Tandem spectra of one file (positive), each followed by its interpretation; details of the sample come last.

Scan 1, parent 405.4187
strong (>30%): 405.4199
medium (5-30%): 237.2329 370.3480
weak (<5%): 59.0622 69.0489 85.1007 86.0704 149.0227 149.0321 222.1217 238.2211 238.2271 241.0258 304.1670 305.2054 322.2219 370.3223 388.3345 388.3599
By mass alone: 86.0704 C3H8N3+, 85.1007 C6H13+. No formula scored well. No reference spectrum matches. tR 238 s.

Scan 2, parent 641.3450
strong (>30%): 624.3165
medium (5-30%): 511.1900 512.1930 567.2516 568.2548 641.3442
Losses from the precursor: NH3 to 624.3165. Ranked ion formulas (unconfirmed): C39H46N4NaO3+ (88% of fragment height). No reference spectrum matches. tR 279 s.

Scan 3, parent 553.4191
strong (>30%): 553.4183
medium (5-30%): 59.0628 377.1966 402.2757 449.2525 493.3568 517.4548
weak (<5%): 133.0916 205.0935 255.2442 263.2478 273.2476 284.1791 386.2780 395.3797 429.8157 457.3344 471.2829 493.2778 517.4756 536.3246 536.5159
Best ion formula, uncertain: C31H57N2O6+. Another ion of the same compound would help confirm this. tR 232 s.

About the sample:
Species: Homo sapiens
Study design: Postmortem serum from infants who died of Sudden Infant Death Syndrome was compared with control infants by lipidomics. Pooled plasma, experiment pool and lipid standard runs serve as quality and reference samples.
Clinical group: control (non-SIDS death)
Method: positive mode
Material: postmortem serum
Project: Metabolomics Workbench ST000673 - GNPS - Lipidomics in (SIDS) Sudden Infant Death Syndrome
